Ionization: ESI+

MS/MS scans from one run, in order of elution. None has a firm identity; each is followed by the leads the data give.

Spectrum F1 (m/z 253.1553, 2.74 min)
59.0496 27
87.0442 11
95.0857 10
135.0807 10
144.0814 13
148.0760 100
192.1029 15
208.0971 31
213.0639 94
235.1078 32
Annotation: Ion formula probably C13H21N2O3+. This scan alone may not settle the call.
Assigned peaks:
59.0496 C3H7O+
87.0442 C4H7O2+
95.0857 C7H11+
135.0807 C9H11O+
144.0814 C10H10N+
148.0760 C9H10NO+
192.1029 C11H14NO2+ (C2H7NO lost)
208.0971 C11H14NO3+ (C2H7N lost)

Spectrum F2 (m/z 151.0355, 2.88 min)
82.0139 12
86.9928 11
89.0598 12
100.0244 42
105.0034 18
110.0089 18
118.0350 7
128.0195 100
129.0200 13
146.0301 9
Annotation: Reads as magnesium adduct ion (MgC5H7N2O2+).

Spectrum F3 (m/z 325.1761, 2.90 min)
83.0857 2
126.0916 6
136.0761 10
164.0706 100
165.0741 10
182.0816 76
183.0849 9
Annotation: Ion formula probably C16H25N2O5+. Another ion of the same compound would help confirm this.
Assigned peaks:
126.0916 C7H12NO+
136.0761 C8H10NO+
164.0706 C9H10NO2+
182.0816 C9H12NO3+

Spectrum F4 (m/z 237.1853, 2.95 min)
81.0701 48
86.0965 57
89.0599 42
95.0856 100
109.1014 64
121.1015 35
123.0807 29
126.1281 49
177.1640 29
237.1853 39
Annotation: Precursor loses C2H4O2 to 177.1640. Low-mass fragments fit 123.0807 C8H11O+, 121.1015 C9H13+, 109.1014 C8H13+, 95.0856 C7H11+, 89.0599 C4H9O2+, 86.0965 C5H12N+, 81.0701 C6H9+. No confident formula. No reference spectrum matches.

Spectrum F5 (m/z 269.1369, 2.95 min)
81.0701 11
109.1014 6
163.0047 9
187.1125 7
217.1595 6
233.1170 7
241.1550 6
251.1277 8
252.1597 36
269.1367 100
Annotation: Precursor loses H2O to 251.1277, 2 H2O to 233.1170. Low-mass fragments fit 109.1014 C8H13+, 81.0701 C6H9+. No confident formula. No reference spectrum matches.

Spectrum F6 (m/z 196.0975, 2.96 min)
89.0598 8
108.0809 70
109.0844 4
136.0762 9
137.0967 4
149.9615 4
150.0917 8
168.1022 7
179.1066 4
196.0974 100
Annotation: Ion formula probably C10H14NO3+.
Assigned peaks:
89.0598 C4H9O2+
108.0809 C7H10N+ (C3H4O3 lost)
136.0762 C8H10NO+ (C2H4O2 lost)
137.0967 C9H13O+ (CHNO2 lost)
150.0917 C9H12NO+ (CH2O2 lost)
168.1022 C9H14NO2+ (CO lost)
196.0974 C10H14NO3+ (precursor)
Chance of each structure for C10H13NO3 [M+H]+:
3-(5-formyl-2,4-dimethyl-1H-pyrrol-3-yl)propanoic acid, Cc1[nH]c(C=O)c(C)c1CCC(=O)O (0.14)
other (0.86)

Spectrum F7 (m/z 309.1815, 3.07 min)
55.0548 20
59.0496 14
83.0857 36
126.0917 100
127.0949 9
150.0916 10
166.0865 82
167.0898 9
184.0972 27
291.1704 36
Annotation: Ion formula probably C16H25N2O4+. This scan alone may not settle the call.
Assigned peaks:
55.0548 C4H7+
59.0496 C3H7O+
83.0857 C6H11+
126.0917 C7H12NO+
150.0916 C9H12NO+
166.0865 C9H12NO2+
184.0972 C9H14NO3+
291.1704 C16H23N2O3+ (H2O lost)

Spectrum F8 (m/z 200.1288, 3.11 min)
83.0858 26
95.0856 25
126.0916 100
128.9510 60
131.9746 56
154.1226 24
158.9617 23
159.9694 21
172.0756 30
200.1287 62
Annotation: Ion formula probably C10H18NO3+. This scan alone may not settle the call.
Assigned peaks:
83.0858 C6H11+
95.0856 C7H11+
126.0916 C7H12NO+ (C3H6O2 lost)
154.1226 C9H16NO+ (CH2O2 lost)
200.1287 C10H18NO3+ (precursor)

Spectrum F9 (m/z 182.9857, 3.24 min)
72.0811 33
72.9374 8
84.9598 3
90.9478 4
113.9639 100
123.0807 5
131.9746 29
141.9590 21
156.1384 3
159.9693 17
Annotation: Reads as iron adduct ion (FeC5H7N2O2+).

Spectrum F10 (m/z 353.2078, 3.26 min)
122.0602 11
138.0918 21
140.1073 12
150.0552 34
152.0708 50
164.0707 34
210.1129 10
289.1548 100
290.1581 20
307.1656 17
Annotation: Ion formula probably C18H29N2O5+.
Assigned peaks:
122.0602 C7H8NO+
138.0918 C8H12NO+
140.1073 C8H14NO+
150.0552 C8H8NO2+
152.0708 C8H10NO2+
164.0707 C9H10NO2+
210.1129 C11H16NO3+
289.1548 C16H21N2O3+ (C2H8O2 lost)
307.1656 C16H23N2O4+ (C2H6O lost)

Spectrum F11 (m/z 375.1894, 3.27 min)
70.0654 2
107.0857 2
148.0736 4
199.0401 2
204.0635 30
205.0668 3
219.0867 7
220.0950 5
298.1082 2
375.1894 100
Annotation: Ion formula probably C18H28N2NaO5+. Another ion of the same compound would help confirm this.
Assigned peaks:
70.0654 C4H8N+
107.0857 C8H11+
148.0736 C7H11NNaO+
199.0401 C12H7O3+
204.0635 C9H11NNaO3+
219.0867 C10H14NNaO3+•
220.0950 C10H15NNaO3+
375.1894 C18H28N2NaO5+ (precursor)

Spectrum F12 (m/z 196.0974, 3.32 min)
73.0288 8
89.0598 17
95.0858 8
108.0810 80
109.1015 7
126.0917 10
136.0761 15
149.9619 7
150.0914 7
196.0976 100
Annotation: Ion formula probably C10H14NO3+.
Assigned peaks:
73.0288 C3H5O2+
89.0598 C4H9O2+
95.0858 C7H11+
108.0810 C7H10N+ (C3H4O3 lost)
109.1015 C8H13+ (C2HNO3 lost)
126.0917 C7H12NO+ (C3H2O2 lost)
136.0761 C8H10NO+ (C2H4O2 lost)
150.0914 C9H12NO+ (CH2O2 lost)
196.0976 C10H14NO3+ (precursor)
Chance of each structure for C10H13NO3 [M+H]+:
3-(5-formyl-2,4-dimethyl-1H-pyrrol-3-yl)propanoic acid, Cc1[nH]c(C=O)c(C)c1CCC(=O)O (0.13)
other (0.87)

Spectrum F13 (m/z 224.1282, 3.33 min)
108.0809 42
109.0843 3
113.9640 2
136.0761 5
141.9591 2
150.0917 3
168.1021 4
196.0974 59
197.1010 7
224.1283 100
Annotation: Ion formula probably C12H18NO3+.
Assigned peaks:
108.0809 C7H10N+
136.0761 C8H10NO+ (C4H8O2 lost)
150.0917 C9H12NO+ (C3H6O2 lost)
168.1021 C9H14NO2+ (C3H4O lost)
196.0974 C10H14NO3+ (C2H4 lost)
224.1283 C12H18NO3+ (precursor)

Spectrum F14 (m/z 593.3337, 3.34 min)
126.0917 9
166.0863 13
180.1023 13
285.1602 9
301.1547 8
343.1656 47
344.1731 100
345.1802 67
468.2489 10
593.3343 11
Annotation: C33H45N4O6+; most likely C33H44N4O6 as [M+H]+. No structure assigned.
Assigned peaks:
126.0917 C7H12NO+
166.0863 C9H12NO2+
180.1023 C10H14NO2+
285.1602 C17H21N2O2+
301.1547 C17H21N2O3+
343.1656 C19H23N2O4+
344.1731 C19H24N2O4+•
468.2489 C26H34N3O5+
593.3343 C33H45N4O6+ (precursor)
Chance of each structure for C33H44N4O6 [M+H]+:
CCC1=C(C)C(Cc2[nH]c(C=C3N=C(CC4NC(=O)C(C)C4CC)C(C)=C3CCC(=O)O)c(CCC(=O)O)c2C)NC1=O (in silico) (0.16)
other (0.84)

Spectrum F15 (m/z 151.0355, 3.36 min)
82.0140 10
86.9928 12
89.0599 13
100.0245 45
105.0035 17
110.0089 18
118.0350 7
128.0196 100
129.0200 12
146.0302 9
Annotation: Reads as magnesium adduct ion (MgC5H7N2O2+).

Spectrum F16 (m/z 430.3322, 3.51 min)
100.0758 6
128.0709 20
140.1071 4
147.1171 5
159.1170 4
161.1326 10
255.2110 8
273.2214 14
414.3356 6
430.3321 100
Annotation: Ion formula probably C27H44NO3+.
Assigned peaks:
100.0758 C5H10NO+
128.0709 C6H10NO2+
140.1071 C8H14NO+
147.1171 C11H15+
159.1170 C12H15+
161.1326 C12H17+
255.2110 C19H27+
273.2214 C19H29O+
430.3321 C27H44NO3+ (precursor)

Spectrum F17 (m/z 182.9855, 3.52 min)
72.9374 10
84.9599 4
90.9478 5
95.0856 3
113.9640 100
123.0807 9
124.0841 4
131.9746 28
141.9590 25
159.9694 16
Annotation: Reads as inorganic or metal-containing ion.

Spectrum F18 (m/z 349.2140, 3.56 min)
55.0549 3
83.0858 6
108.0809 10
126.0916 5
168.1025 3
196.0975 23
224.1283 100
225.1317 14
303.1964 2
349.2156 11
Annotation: Low-mass fragments fit 108.0809 C7H10N+, 83.0858 C6H11+. No confident formula. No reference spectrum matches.

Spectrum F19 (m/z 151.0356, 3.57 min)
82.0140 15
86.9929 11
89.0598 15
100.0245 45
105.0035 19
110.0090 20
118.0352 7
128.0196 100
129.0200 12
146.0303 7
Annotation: Reads as magnesium adduct ion (MgC5H7N2O2+).

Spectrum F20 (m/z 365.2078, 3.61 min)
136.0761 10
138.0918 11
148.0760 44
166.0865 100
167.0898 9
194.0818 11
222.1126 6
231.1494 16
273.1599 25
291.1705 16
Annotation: Ion formula probably C19H29N2O5+.
Assigned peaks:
136.0761 C8H10NO+
138.0918 C8H12NO+
148.0760 C9H10NO+
166.0865 C9H12NO2+
194.0818 C10H12NO3+
222.1126 C12H16NO3+
231.1494 C14H19N2O+
273.1599 C16H21N2O2+ (C3H8O3 lost)
291.1705 C16H23N2O3+ (C3H6O2 lost)

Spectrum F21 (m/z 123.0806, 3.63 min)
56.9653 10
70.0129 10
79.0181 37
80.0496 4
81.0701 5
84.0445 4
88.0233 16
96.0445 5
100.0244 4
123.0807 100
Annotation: C8H11O+; most likely C8H10O as [M+H]+. No structure assigned.

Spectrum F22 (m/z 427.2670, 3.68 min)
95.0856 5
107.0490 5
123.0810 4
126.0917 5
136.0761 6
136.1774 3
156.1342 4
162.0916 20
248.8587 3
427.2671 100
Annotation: Ion formula probably C21H40NaO7+. Another ion of the same compound would help confirm this.

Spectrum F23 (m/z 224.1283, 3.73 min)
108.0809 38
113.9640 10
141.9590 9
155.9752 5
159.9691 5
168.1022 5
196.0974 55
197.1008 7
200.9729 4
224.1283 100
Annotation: Ion formula probably C12H18NO3+.
Assigned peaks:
108.0809 C7H10N+
168.1022 C9H14NO2+ (C3H4O lost)
196.0974 C10H14NO3+ (C2H4 lost)
224.1283 C12H18NO3+ (precursor)

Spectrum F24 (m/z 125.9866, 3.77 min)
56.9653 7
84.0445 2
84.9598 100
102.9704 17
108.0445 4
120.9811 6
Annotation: Reads as calcium adduct ion (CaC3H4NO2+).

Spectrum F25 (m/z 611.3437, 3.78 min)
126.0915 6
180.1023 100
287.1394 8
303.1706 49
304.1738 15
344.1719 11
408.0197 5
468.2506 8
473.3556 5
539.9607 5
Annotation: C33H47N4O7+; most likely C33H46N4O7 as [M+H]+. No structure assigned. Likely class: Tetrapyrroles and derivatives.
Assigned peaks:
126.0915 C7H12NO+
180.1023 C10H14NO2+
287.1394 C16H19N2O3+
303.1706 C17H23N2O3+
344.1719 C16H26NO7+
468.2506 C26H34N3O5+

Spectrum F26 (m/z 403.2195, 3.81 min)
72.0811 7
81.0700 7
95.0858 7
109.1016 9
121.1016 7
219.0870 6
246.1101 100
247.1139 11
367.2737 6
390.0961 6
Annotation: Low-mass fragments fit 121.1016 C9H13+, 109.1016 C8H13+, 95.0858 C7H11+, 81.0700 C6H9+, 72.0811 C4H10N+. No confident formula. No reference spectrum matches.

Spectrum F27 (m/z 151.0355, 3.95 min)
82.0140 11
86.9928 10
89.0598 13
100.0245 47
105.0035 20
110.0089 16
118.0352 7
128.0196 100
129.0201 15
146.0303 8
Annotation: Reads as magnesium adduct ion (MgC5H7N2O2+).

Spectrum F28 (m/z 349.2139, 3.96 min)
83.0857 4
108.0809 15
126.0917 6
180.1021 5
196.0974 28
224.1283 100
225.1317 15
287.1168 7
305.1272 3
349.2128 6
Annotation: Low-mass fragments fit 126.0917 C7H12NO+, 108.0809 C7H10N+. No confident formula. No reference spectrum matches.

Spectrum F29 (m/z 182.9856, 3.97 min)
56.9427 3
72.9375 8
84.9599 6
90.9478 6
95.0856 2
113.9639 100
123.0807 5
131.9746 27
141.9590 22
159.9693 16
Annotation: Reads as inorganic or metal-containing ion.

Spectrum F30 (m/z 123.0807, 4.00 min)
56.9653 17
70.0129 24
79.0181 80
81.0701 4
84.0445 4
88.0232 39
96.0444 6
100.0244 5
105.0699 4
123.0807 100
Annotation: C8H11O+; most likely C8H10O as [M+H]+. No structure assigned.

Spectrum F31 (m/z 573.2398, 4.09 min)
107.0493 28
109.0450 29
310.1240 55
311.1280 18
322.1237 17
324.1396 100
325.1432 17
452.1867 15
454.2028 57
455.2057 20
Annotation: C33H34FN2O6+; most likely C33H33FN2O6 as [M+H]+. No structure assigned.
Assigned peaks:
107.0493 C7H7O+
109.0450 C7H6F+
Chance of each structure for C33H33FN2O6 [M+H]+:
CC(C)C1(C(=O)Nc2ccccc2)C(=O)N(CCC2CC(O)CC(=O)O2)C(c2ccc(F)cc2)=C1c1ccc(O)cc1 (in silico) (0.09)
CC(C)C1(C(=O)Nc2ccccc2)C(=O)N(CCC2CC(O)CC(=O)O2)C(c2ccc(F)cc2O)=C1c1ccccc1 (in silico) (0.04)
other (0.87)

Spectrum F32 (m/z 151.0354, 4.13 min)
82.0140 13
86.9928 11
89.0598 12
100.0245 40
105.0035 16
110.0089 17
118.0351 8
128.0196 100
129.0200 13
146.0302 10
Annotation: Reads as magnesium adduct ion (MgC5H7N2O2+).

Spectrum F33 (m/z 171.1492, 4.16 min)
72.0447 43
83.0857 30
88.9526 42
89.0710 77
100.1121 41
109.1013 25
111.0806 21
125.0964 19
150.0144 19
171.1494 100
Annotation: C9H19N2O+; most likely C9H18N2O as [M+H]+. No structure assigned.
Assigned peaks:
72.0447 C3H6NO+ (C6H13N lost)
83.0857 C6H11+ (C3H8N2O lost)
89.0710 C3H9N2O+ (C6H10 lost)
100.1121 C6H14N+ (C3H5NO lost)
109.1013 C8H13+ (CH6N2O lost)
111.0806 C7H11O+ (C2H8N2 lost)
125.0964 C8H13O+ (CH6N2 lost)
171.1494 C9H19N2O+ (precursor)

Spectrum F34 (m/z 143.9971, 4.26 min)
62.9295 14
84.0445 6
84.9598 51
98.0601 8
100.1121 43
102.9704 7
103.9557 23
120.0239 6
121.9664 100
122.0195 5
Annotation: No confident formula. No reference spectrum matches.
